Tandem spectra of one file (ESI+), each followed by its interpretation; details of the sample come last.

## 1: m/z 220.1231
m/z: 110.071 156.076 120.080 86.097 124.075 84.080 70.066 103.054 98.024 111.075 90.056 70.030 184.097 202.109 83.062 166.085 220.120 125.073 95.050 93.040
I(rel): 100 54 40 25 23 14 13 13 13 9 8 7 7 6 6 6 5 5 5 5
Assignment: By mass alone: 86.097 C5H12N+. Formula: undetermined. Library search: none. RT 0.6 min.

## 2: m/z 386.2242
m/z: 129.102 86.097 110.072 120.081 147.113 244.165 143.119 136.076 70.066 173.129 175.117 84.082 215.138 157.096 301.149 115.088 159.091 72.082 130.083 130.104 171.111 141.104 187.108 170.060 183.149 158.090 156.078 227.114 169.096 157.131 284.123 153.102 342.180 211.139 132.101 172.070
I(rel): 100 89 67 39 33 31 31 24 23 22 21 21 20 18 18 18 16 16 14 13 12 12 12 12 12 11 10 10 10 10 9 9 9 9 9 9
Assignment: By mass alone: 159.091 C10H11N2+, 153.102 C8H13N2O+. Formula: undetermined. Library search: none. RT 3.1 min.

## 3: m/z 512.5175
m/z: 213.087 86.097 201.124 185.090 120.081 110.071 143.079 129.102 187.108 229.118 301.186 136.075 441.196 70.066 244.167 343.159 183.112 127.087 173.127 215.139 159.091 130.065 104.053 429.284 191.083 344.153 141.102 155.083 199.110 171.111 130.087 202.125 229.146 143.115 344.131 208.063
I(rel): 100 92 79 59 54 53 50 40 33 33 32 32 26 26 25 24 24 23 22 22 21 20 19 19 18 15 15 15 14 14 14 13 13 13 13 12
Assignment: By mass alone: 159.091 C10H11N2+, 130.087 C6H12NO2+, 130.065 C9H8N+, 127.087 C6H11N2O+. Formula: undetermined. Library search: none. RT 3.8 min.

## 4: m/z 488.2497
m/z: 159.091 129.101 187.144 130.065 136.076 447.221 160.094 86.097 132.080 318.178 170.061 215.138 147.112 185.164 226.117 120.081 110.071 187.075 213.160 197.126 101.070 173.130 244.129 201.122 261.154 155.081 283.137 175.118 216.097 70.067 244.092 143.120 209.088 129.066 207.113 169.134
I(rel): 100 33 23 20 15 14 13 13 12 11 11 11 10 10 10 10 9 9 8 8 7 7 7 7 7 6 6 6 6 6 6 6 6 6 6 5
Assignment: By mass alone: 159.091 C10H11N2+, 155.081 C7H11N2O2+, 136.076 C8H10NO+, 132.080 C9H10N+, 130.065 C9H8N+, 129.066 C5H9N2O2+, 110.071 C5H8N3+, 101.070 C4H9N2O+, 86.097 C5H12N+. Formula: undetermined. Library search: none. RT 3.0 min.

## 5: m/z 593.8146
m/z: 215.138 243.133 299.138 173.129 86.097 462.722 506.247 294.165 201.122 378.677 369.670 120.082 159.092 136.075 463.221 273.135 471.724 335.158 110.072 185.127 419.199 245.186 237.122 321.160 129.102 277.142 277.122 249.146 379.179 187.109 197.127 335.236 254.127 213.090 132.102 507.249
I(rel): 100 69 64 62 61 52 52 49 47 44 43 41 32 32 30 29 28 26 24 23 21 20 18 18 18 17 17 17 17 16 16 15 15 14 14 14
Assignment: By mass alone: 159.092 C10H11N2+, 132.102 C6H14NO2+. Formula: undetermined. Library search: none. RT 3.8 min.

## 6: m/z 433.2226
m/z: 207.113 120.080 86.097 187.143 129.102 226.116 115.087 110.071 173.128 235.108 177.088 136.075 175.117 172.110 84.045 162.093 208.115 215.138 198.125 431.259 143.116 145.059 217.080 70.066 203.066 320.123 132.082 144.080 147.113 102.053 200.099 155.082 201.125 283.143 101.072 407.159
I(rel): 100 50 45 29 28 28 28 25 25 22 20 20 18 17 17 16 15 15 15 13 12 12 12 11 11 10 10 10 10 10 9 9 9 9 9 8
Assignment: By mass alone: 147.113 C6H15N2O2+, 144.080 C10H10N+, 115.087 C5H11N2O+, 110.071 C5H8N3+, 84.045 C4H6NO+. Formula: undetermined. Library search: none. RT 2.6 min.

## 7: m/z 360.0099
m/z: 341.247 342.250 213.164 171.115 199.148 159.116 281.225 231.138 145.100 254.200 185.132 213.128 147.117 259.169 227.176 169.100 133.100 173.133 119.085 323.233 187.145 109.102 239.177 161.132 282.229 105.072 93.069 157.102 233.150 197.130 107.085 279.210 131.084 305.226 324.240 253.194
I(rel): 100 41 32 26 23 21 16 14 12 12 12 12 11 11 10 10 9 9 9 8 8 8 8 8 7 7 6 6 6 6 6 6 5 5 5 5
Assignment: By mass alone: 147.117 C11H15+, 133.100 C10H13+, 119.085 C9H11+, 107.085 C8H11+. Formula: undetermined. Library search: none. RT 4.8 min.

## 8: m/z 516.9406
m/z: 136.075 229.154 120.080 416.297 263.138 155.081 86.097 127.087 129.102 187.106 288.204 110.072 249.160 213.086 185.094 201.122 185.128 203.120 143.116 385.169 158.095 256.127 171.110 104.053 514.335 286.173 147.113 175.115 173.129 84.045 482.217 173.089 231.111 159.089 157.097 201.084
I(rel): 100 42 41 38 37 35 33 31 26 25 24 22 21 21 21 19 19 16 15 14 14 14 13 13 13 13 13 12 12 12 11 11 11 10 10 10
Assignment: By mass alone: 157.097 C7H13N2O2+, 155.081 C7H11N2O2+, 147.113 C6H15N2O2+, 136.075 C8H10NO+, 127.087 C6H11N2O+. Formula: undetermined. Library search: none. RT 3.3 min.

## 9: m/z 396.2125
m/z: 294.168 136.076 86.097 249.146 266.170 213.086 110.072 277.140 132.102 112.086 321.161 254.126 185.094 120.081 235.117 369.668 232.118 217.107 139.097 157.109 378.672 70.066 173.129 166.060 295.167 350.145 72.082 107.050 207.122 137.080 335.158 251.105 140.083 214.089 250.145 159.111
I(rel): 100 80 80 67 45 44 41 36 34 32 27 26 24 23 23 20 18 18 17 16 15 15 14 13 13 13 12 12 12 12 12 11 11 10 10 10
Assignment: Tentative composition C19H30N3O6+. RT 3.8 min.
Assigned peaks: m/z 86.097 C5H12N+; m/z 107.050 C7H7O+; m/z 110.072 C5H8N3+; m/z 112.086 C5H10N3+; m/z 132.102 C6H14NO2+; m/z 136.076 C8H10NO+; m/z 173.129 C8H17N2O2+; m/z 185.094 C11H11N3+•; m/z 207.122 C9H19O5+; m/z 213.086 C9H13N2O4+; m/z 217.107 C10H17O5+; m/z 232.118 C10H18NO5+; m/z 235.117 C10H19O6+; m/z 249.146 C13H19N3O2+•; m/z 254.126 C12H18N2O4+•; m/z 266.170 C10H24N3O5+; m/z 277.140 C11H21N2O6+; m/z 295.167 C18H21N3O+•

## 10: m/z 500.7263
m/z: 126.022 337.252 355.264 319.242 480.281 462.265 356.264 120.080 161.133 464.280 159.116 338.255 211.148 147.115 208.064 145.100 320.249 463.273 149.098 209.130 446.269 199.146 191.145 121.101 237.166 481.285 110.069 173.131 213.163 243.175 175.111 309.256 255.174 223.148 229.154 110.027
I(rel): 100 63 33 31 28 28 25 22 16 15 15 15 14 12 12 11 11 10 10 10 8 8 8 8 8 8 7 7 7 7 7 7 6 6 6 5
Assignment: By mass alone: 161.133 C12H17+, 159.116 C12H15+, 121.101 C9H13+. Formula: undetermined. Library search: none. RT 4.5 min.

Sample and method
Organism: Mus musculus
MS platform: impact
Method: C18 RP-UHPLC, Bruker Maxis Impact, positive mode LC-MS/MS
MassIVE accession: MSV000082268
